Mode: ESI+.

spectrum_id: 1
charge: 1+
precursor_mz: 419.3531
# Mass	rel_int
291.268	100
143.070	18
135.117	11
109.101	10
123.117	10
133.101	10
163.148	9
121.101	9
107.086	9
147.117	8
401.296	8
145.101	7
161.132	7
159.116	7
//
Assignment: Fragments with one fitting formula: 163.148 C12H19+, 161.132 C12H17+, 159.116 C12H15+, 147.117 C11H15+, 145.101 C11H13+, 135.117 C10H15+, 133.101 C10H13+, 123.117 C9H15+, 109.101 C8H13+, 107.086 C8H11+. Observed at 402 s.

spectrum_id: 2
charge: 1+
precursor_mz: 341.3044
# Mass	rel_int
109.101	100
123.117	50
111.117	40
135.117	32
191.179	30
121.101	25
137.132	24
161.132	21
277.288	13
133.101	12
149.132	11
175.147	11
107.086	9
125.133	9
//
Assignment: Fragments with one fitting formula: 137.132 C10H17+, 135.117 C10H15+, 133.101 C10H13+, 125.133 C9H17+, 123.117 C9H15+, 111.117 C8H15+, 109.101 C8H13+, 107.086 C8H11+. Observed at 403 s.

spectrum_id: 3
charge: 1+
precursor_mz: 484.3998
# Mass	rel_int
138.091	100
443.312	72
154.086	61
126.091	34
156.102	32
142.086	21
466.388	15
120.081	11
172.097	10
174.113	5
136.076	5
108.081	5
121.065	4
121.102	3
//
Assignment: Fragments with one fitting formula: 174.113 C8H16NO3+, 142.086 C7H12NO2+, 138.091 C8H12NO+, 136.076 C8H10NO+, 126.091 C7H12NO+, 120.081 C8H10N+. Observed at 408 s.

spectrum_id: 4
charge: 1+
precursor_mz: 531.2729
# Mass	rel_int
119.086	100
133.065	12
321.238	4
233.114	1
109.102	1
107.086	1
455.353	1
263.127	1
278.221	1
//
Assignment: Fragments with one fitting formula: 119.086 C9H11+. Observed at 404 s.

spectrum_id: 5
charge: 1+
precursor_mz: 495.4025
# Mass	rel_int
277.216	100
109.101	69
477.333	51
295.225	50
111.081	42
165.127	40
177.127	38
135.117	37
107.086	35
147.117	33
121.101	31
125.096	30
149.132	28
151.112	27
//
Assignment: Fragments with one fitting formula: 149.132 C11H17+, 147.117 C11H15+, 135.117 C10H15+, 125.096 C8H13O+, 111.081 C7H11O+, 109.101 C8H13+, 107.086 C8H11+. Observed at 408 s.

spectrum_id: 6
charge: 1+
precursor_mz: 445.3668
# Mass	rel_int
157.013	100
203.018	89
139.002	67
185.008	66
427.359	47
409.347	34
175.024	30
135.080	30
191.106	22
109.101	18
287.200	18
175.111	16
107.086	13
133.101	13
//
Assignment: Fragments with one fitting formula: 135.080 C9H11O+, 133.101 C10H13+, 109.101 C8H13+, 107.086 C8H11+. Observed at 407 s.

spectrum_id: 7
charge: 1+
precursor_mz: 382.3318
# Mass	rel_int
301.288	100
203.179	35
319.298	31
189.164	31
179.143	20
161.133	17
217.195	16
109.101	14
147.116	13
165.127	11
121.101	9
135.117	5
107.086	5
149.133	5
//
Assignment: Fragments with one fitting formula: 161.133 C12H17+, 147.116 C11H15+, 135.117 C10H15+, 109.101 C8H13+, 107.086 C8H11+. Observed at 406 s.

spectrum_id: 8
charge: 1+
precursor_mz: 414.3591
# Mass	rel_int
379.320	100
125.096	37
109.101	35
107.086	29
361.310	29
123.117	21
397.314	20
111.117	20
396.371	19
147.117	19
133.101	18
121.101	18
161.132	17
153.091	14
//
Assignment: Fragments with one fitting formula: 161.132 C12H17+, 147.117 C11H15+, 133.101 C10H13+, 125.096 C8H13O+, 123.117 C9H15+, 111.117 C8H15+, 109.101 C8H13+, 107.086 C8H11+. Observed at 405 s.

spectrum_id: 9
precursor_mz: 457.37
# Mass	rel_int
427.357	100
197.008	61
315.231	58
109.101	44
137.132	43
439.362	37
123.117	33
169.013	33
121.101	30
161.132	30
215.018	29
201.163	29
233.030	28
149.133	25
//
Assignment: Fragments with one fitting formula: 161.132 C12H17+, 149.133 C11H17+, 137.132 C10H17+, 123.117 C9H15+, 109.101 C8H13+. Observed at 409 s.

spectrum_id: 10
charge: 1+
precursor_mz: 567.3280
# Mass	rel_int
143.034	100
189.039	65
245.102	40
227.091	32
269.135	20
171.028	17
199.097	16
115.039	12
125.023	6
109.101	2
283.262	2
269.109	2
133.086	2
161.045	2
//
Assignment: Fragments with one fitting formula: 115.039 C5H7O3+. Observed at 412 s.

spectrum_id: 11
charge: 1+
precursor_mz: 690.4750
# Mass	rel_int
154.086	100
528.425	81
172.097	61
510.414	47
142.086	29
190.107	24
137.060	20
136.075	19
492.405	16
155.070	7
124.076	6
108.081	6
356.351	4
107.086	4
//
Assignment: Fragments with one fitting formula: 155.070 C8H11O3+, 154.086 C8H12NO2+, 142.086 C7H12NO2+, 124.076 C7H10NO+, 108.081 C7H10N+. Observed at 403 s.

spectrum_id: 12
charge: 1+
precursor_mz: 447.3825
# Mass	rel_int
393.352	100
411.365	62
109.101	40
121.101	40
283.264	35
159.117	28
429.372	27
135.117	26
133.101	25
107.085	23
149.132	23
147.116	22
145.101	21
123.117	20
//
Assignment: Fragments with one fitting formula: 159.117 C12H15+, 149.132 C11H17+, 147.116 C11H15+, 145.101 C11H13+, 135.117 C10H15+, 133.101 C10H13+, 123.117 C9H15+, 109.101 C8H13+, 107.085 C8H11+. Observed at 412 s.

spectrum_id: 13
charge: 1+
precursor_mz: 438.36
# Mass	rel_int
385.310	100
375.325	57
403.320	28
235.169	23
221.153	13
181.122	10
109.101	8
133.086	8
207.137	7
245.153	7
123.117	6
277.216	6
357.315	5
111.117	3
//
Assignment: Fragments with one fitting formula: 133.086 C6H13O3+, 123.117 C9H15+, 109.101 C8H13+. Observed at 409 s.

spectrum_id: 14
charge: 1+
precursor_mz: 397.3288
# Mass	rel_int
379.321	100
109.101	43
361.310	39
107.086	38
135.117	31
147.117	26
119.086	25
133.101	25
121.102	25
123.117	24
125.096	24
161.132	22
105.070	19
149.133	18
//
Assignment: Fragments with one fitting formula: 161.132 C12H17+, 149.133 C11H17+, 147.117 C11H15+, 135.117 C10H15+, 133.101 C10H13+, 125.096 C8H13O+, 123.117 C9H15+, 119.086 C9H11+, 109.101 C8H13+, 107.086 C8H11+, 105.070 C8H9+. Observed at 407 s.

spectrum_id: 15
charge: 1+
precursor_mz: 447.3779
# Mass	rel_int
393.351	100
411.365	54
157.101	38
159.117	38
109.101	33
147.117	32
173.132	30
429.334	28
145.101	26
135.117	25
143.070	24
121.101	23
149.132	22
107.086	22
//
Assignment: Fragments with one fitting formula: 173.132 C13H17+, 159.117 C12H15+, 157.101 C12H13+, 149.132 C11H17+, 147.117 C11H15+, 145.101 C11H13+, 143.070 C7H11O3+, 135.117 C10H15+, 109.101 C8H13+, 107.086 C8H11+. Observed at 402 s.

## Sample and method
Instrument: qExactive
Study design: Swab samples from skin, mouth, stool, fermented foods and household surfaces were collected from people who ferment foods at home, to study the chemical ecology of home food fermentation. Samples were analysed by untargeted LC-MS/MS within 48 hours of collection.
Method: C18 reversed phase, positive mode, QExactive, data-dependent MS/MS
Run type: blank
Study: Fermentation Festival Samples GNPS
